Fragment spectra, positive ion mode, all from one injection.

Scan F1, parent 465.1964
70.0655 12 C4H8N+
84.0808 15 C5H10N+
86.0965 15 C5H12N+
102.0550 9 C4H8NO2+
110.0712 54 C5H8N3+
120.0809 9 C8H10N+
133.0318 8
150.0583 18
156.0769 76 C6H10N3O2+
254.0701 13
341.1169 5
359.1275 65
360.1319 13
377.1397 24
383.0207 13
402.2739 11
448.2842 29
465.1972 100 precursor
Annotation: Best ion formula, uncertain: C21H29N4O8+. This spectrum alone may not be enough to confirm it. Estimated probability 0.55. Elutes at 2.7 min.

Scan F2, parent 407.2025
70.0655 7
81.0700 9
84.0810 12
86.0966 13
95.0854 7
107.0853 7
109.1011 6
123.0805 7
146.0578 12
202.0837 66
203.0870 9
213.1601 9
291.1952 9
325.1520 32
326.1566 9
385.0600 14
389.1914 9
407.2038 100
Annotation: Mass differences fit H2O to 389.1914. Formula candidates: C17H31N2O9+ (score 0.54, explains 85%). The first would be C17H30N2O9 as [M+H]+. Under C17H31N2O9+: main product ions: 389.1914 C17H29N2O8+, 213.1601 C11H21N2O2+, 123.0805 C8H11O+, 109.1011 C8H13+, 107.0853 C8H11+, 95.0854 C7H11+, 86.0966 C5H12N+, 84.0810 C5H10N+, 81.0700 C6H9+, 70.0655 C4H8N+. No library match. Elutes at 2.7 min.

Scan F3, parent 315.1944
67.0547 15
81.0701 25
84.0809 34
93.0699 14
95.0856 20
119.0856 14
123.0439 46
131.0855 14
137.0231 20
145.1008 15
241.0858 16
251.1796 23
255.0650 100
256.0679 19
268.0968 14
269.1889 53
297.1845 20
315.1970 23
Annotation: Mass differences fit H2O to 297.1845, CH2O2 to 269.1889, CH2O2 + H2O to 251.1796. By mass alone: 145.1008 C11H13+, 131.0855 C10H11+, 119.0856 C9H11+, 95.0856 C7H11+, 93.0699 C7H9+, 84.0809 C5H10N+, 81.0701 C6H9+, 67.0547 C5H7+. Often a marker: 84.0809 (lysine or pipecolate immonium); isomers are possible. Formula: undetermined. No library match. Elutes at 2.7 min.

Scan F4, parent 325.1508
59.0495 17 C3H7O+
67.0547 12 C5H7+
69.0702 13 C5H9+
81.0701 24 C6H9+
84.0808 28 C5H10N+
93.0699 18 C7H9+
95.0855 18 C7H11+
97.0646 13 C6H9O+
109.0647 12 C7H9O+
110.0714 18
117.0548 18 C5H9O3+
146.0577 20 C7H9NNaO+ (C10H13NO2 lost)
202.0837 100 C10H13NNaO2+ (C7H9NO lost)
203.0867 13
289.1796 18
292.1802 18
294.1792 23
307.1522 16
Annotation: Best ion formula, uncertain: C17H22N2NaO3+. This ion alone may not settle the call. Estimated probability 0.84. Elutes at 2.7 min.

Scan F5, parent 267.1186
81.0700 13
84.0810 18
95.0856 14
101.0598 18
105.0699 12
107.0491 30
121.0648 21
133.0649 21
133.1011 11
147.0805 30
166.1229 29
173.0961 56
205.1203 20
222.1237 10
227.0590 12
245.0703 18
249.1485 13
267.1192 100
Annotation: By mass alone: 105.0699 C8H9+, 101.0598 C5H9O2+, 95.0856 C7H11+, 81.0700 C6H9+. Formula: undetermined. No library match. Elutes at 2.7 min.

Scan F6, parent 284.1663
55.0547 10 C4H7+
81.0700 8 C6H9+
84.0810 7
95.0855 6 C7H11+ (C11H11NO2 lost)
101.0596 10 C5H9O2+ (C13H13N lost)
105.0700 8 C8H9+ (C10H13NO2 lost)
107.0493 15 C7H7O+ (C11H15NO lost)
107.0854 8 C8H11+ (C10H11NO2 lost)
119.0857 7 C9H11+ (C9H11NO2 lost)
121.0648 10 C8H9O+ (C10H13NO lost)
121.1011 8
133.0647 80 C9H9O+ (C9H13NO lost)
147.0804 24 C10H11O+ (C8H11NO lost)
173.0961 22 C12H13O+ (C6H9NO lost)
184.1120 44 C13H14N+ (C5H8O2 lost)
191.1065 12 C12H15O2+ (C6H7N lost)
239.1062 17 C16H15O2+ (C2H7N lost)
284.1646 100 precursor
Annotation: Best ion formula, uncertain: C18H22NO2+. Estimated probability 0.76. Elutes at 2.7 min.

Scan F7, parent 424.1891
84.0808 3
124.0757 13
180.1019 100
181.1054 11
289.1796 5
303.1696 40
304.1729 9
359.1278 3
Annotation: By mass alone: 124.0757 C7H10NO+. Formula candidates: C20H30N3O5S+ (score 0.24, explains 91%). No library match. Elutes at 2.7 min.

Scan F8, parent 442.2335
70.0655 20 C4H8N+
72.0812 13 C4H10N+
84.0807 17 C5H10N+
86.0966 19 C5H12N+
95.0490 8 C6H7O+
110.0714 10 C5H8N3+
114.0664 5 C4H8N3O+
116.0705 10 C5H10NO2+
120.0807 5 C8H10N+
180.1023 8 C10H14NO2+
261.1251 7
281.1280 5 C17H17N2O2+ (C7H15NO3 lost)
299.1385 85 C17H19N2O3+ (C7H13NO2 lost)
300.1418 17
317.1494 100 C17H21N2O4+ (C7H11NO lost)
318.1539 20
345.1845 15 C22H23N3O+•
442.2325 15 precursor
Annotation: Ion C24H32N3O5+, likely [M+H]+ of C24H31N3O5; structure open. A better scan would help confirm this. Estimated probability 0.76. Elutes at 2.7 min.
Ranked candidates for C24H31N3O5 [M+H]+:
- Tyr-Phe-Leu, CC(C)CC(NC(=O)C(Cc1ccccc1)NC(=O)C(N)Cc1ccc(O)cc1)C(=O)O: 6%
- Phe-Tyr-Leu, CC(C)CC(NC(=O)C(Cc1ccc(O)cc1)NC(=O)C(N)Cc1ccccc1)C(=O)O: 6%
- Phe-Tyr-Ile, CCC(C)C(NC(=O)C(Cc1ccc(O)cc1)NC(=O)C(N)Cc1ccccc1)C(=O)O: 5%
- Tyr-Phe-Ile, CCC(C)C(NC(=O)C(Cc1ccccc1)NC(=O)C(N)Cc1ccc(O)cc1)C(=O)O: 3%
- other: 80%

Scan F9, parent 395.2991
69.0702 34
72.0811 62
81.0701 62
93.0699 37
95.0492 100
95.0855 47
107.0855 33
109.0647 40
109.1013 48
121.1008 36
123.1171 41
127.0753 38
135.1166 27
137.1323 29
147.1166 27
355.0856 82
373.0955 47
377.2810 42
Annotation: By mass alone: 147.1166 C11H15+, 137.1323 C10H17+, 135.1166 C10H15+, 123.1171 C9H15+, 109.1013 C8H13+, 107.0855 C8H11+, 95.0855 C7H11+, 95.0492 C6H7O+, 93.0699 C7H9+, 81.0701 C6H9+, 72.0811 C4H10N+, 69.0702 C5H9+. Formula: undetermined. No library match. Elutes at 2.7 min.

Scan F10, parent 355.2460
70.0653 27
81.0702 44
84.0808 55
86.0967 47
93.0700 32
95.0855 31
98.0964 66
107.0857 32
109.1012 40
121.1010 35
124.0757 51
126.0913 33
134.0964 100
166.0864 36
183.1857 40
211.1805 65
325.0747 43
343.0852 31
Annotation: By mass alone: 134.0964 C9H12N+, 126.0913 C7H12NO+, 124.0757 C7H10NO+, 109.1012 C8H13+, 107.0857 C8H11+, 98.0964 C6H12N+, 95.0855 C7H11+, 93.0700 C7H9+, 86.0967 C5H12N+, 84.0808 C5H10N+, 81.0702 C6H9+, 70.0653 C4H8N+. Often a marker: 86.0967 (leucine or isoleucine immonium), 84.0808 (lysine or pipecolate immonium), 70.0653 (proline immonium); isomers are possible. Formula: undetermined. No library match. Elutes at 2.7 min.

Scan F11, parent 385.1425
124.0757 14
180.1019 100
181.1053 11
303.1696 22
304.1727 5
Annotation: Formula candidates: C17H25N2O6S+ (score 0.55, explains 88%). The first would be C17H24N2O6S as [M+H]+. Under C17H25N2O6S+: peaks explained: 303.1696 C17H23N2O3+, 180.1019 C10H14NO2+, 124.0757 C7H10NO+. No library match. Elutes at 2.7 min.

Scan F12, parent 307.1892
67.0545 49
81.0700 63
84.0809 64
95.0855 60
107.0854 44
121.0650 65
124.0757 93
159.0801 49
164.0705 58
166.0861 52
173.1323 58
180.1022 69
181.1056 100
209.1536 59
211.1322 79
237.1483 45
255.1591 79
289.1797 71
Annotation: Mass differences fit H2O to 289.1797. By mass alone: 173.1323 C13H17+, 121.0650 C8H9O+, 107.0854 C8H11+, 95.0855 C7H11+, 84.0809 C5H10N+, 81.0700 C6H9+, 67.0545 C5H7+. Often a marker: 84.0809 (lysine or pipecolate immonium); isomers are possible. Formula: undetermined. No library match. Elutes at 2.7 min.

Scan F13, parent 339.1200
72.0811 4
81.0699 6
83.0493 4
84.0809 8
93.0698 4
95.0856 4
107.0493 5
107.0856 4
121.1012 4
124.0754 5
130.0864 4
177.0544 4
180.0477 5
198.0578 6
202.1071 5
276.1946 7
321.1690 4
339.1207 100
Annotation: By mass alone: 130.0864 C6H12NO2+, 107.0856 C8H11+, 107.0493 C7H7O+, 95.0856 C7H11+, 93.0698 C7H9+, 84.0809 C5H10N+, 83.0493 C5H7O+, 81.0699 C6H9+, 72.0811 C4H10N+. Often a marker: 84.0809 (lysine or pipecolate immonium); isomers are possible. Formula: undetermined. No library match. Elutes at 2.7 min.

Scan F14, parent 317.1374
95.0856 9 C7H11+
105.0700 10 C8H9+
107.0491 82 C7H7O+
133.0648 100 C9H9O+ (C9H12O4 lost)
134.0681 10
145.0648 23 C10H9O+ (C8H12O4 lost)
159.1167 9 C12H15+ (C6H6O5 lost)
161.0596 15 C10H9O2+ (C8H12O3 lost)
187.0754 41 C12H11O2+ (C6H10O3 lost)
194.1173 15
205.0860 12 C12H13O3+ (C6H8O2 lost)
239.1076 9 C16H15O2+ (C2H6O3 lost)
253.1952 13
263.1061 30 C18H15O2+ (3 H2O lost)
274.1076 10
281.1166 84 C18H17O3+ (2 H2O lost)
282.1199 18
299.1993 20
Annotation: Ion C18H21O5+, likely [M+H]+ of C18H20O5; structure open. Estimated probability 0.76. Elutes at 2.7 min.

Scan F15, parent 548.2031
70.0656 5 C4H8N+
84.0809 5 C5H10N+
86.0967 7 C5H12N+
110.0714 7 C5H8N3+
116.0707 4 C5H10NO2+
140.0681 5
156.0772 4 C6H10N3O2+
164.0705 6 C9H10NO2+
180.1019 7 C10H14NO2+
343.1654 100 C19H23N2O4+
344.1683 20
466.2337 30
467.2368 9
Annotation: Ion C29H30N3O8+, likely [M+H]+ of C29H29N3O8; structure open. Likely class: Carboxylic acids and derivatives. A better scan would help confirm this. Estimated probability 0.82. Elutes at 2.7 min.
Ranked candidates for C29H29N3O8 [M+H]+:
- CC(=O)NC1Cc2ccc(cc2)Oc2cc(ccc2O)CC(C(=O)O)N=C(O)C(Cc2ccc(O)cc2)N=C1O: 14%
- CC(=O)NC1Cc2cccc(c2)Oc2cc(ccc2O)CC(C(=O)O)NC(=O)C(Cc2ccc(O)cc2)NC1=O: 13%
- other: 73%

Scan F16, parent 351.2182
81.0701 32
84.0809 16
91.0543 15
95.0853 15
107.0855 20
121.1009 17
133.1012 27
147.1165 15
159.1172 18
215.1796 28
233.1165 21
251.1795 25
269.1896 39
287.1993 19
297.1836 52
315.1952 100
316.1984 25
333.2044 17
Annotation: By mass alone: 159.1172 C12H15+, 147.1165 C11H15+, 107.0855 C8H11+, 95.0853 C7H11+, 91.0543 C7H7+, 84.0809 C5H10N+, 81.0701 C6H9+. Often a marker: 91.0543 (benzyl or tropylium), 84.0809 (lysine or pipecolate immonium); isomers are possible. Formula: undetermined. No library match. Elutes at 2.7 min.

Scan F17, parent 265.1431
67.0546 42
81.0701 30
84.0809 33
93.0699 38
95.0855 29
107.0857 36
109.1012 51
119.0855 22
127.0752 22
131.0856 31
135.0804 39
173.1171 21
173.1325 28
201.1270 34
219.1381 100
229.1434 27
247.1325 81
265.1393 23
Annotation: Mass differences fit H2O to 247.1325, CH2O2 to 219.1381, CH2O2 + H2O to 201.1270, C6H10O4 to 119.0855. By mass alone: 173.1325 C13H17+, 131.0856 C10H11+, 119.0855 C9H11+, 109.1012 C8H13+, 107.0857 C8H11+, 95.0855 C7H11+, 93.0699 C7H9+, 84.0809 C5H10N+, 81.0701 C6H9+, 67.0546 C5H7+. Often a marker: 84.0809 (lysine or pipecolate immonium); isomers are possible. Formula: undetermined. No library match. Elutes at 2.7 min.

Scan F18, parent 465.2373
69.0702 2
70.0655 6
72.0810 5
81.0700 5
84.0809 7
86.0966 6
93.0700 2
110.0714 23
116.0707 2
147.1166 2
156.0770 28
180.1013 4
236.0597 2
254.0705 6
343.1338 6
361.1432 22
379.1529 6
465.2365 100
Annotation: By mass alone: 147.1166 C11H15+, 116.0707 C5H10NO2+, 93.0700 C7H9+, 86.0966 C5H12N+, 84.0809 C5H10N+, 81.0700 C6H9+, 72.0810 C4H10N+, 70.0655 C4H8N+, 69.0702 C5H9+. Often a marker: 86.0966 (leucine or isoleucine immonium), 84.0809 (lysine or pipecolate immonium), 70.0655 (proline immonium); isomers are possible. Formula: undetermined. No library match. Elutes at 2.8 min.

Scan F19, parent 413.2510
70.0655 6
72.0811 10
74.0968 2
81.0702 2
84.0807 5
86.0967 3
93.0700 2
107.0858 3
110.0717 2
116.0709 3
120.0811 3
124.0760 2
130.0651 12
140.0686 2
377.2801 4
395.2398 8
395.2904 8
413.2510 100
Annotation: Mass differences fit H2O to 395.2398. By mass alone: 130.0651 C9H8N+, 124.0760 C7H10NO+, 120.0811 C8H10N+, 116.0709 C5H10NO2+, 107.0858 C8H11+, 93.0700 C7H9+, 86.0967 C5H12N+, 84.0807 C5H10N+, 81.0702 C6H9+, 74.0968 C4H12N+, 72.0811 C4H10N+, 70.0655 C4H8N+. Often a marker: 130.0651 (indole methylene), 120.0811 (phenylalanine immonium), 86.0967 (leucine or isoleucine immonium); isomers are possible. Formula: undetermined. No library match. Elutes at 2.8 min.

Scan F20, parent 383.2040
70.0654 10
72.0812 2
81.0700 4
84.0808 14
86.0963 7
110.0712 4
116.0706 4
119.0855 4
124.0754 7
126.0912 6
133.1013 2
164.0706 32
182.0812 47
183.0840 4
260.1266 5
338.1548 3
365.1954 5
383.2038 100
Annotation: By mass alone: 119.0855 C9H11+, 116.0706 C5H10NO2+, 110.0712 C5H8N3+, 86.0963 C5H12N+, 84.0808 C5H10N+, 81.0700 C6H9+, 70.0654 C4H8N+. Often a marker: 84.0808 (lysine or pipecolate immonium), 70.0654 (proline immonium); isomers are possible. Formula candidates: C16H27N6O5+ (score 0.12, explains 92%). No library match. Elutes at 2.8 min.

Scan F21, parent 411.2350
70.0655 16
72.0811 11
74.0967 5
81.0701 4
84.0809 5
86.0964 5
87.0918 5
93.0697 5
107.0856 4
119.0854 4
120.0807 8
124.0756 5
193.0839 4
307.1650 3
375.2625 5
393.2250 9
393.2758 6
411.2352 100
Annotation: Mass differences fit H2O to 393.2250. By mass alone: 120.0807 C8H10N+, 119.0854 C9H11+, 107.0856 C8H11+, 93.0697 C7H9+, 87.0918 C4H11N2+, 86.0964 C5H12N+, 84.0809 C5H10N+, 81.0701 C6H9+, 74.0967 C4H12N+, 72.0811 C4H10N+, 70.0655 C4H8N+. Often a marker: 120.0807 (phenylalanine immonium), 86.0964 (leucine or isoleucine immonium), 84.0809 (lysine or pipecolate immonium); isomers are possible. Formula candidates: C18H31N6O5+ (score 0.43, explains 90%); C17H35N2O9+ (score 0.12, explains 82%). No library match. Elutes at 2.8 min.

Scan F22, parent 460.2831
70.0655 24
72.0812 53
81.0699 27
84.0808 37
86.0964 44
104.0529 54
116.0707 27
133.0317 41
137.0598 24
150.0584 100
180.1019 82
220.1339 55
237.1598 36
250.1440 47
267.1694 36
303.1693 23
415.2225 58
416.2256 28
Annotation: By mass alone: 116.0707 C5H10NO2+, 86.0964 C5H12N+, 84.0808 C5H10N+, 81.0699 C6H9+, 72.0812 C4H10N+, 70.0655 C4H8N+. Often a marker: 86.0964 (leucine or isoleucine immonium), 84.0808 (lysine or pipecolate immonium), 70.0655 (proline immonium); isomers are possible. Formula: undetermined. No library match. Elutes at 2.8 min.

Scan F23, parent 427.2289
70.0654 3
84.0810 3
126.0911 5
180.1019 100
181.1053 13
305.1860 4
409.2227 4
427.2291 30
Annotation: Formula: undetermined. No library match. Elutes at 2.8 min.

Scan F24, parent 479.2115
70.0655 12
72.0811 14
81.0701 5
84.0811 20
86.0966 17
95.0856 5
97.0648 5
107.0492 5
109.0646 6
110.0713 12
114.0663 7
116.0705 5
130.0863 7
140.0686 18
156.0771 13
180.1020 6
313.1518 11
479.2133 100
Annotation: By mass alone: 130.0863 C6H12NO2+, 116.0705 C5H10NO2+, 107.0492 C7H7O+, 97.0648 C6H9O+, 95.0856 C7H11+, 86.0966 C5H12N+, 84.0811 C5H10N+, 81.0701 C6H9+, 72.0811 C4H10N+, 70.0655 C4H8N+. Often a marker: 86.0966 (leucine or isoleucine immonium), 84.0811 (lysine or pipecolate immonium), 70.0655 (proline immonium); isomers are possible. Formula: undetermined. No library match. Elutes at 2.8 min.

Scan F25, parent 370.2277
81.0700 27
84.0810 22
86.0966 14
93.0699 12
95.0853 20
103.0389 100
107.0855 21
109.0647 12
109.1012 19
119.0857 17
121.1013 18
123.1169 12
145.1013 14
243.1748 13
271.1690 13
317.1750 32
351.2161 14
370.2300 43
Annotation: By mass alone: 145.1013 C11H13+, 123.1169 C9H15+, 119.0857 C9H11+, 109.1012 C8H13+, 107.0855 C8H11+, 103.0389 C4H7O3+, 95.0853 C7H11+, 93.0699 C7H9+, 86.0966 C5H12N+, 84.0810 C5H10N+, 81.0700 C6H9+. Often a marker: 84.0810 (lysine or pipecolate immonium); isomers are possible. Formula: undetermined. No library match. Elutes at 2.8 min.

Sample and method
Organism: Mus musculus
Acquired on: Q Exactive
Study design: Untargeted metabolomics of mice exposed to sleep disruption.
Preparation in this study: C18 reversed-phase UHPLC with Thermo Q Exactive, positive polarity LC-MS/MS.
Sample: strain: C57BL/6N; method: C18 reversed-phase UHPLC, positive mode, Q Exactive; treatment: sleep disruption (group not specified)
Dataset: ONR MouseStudy
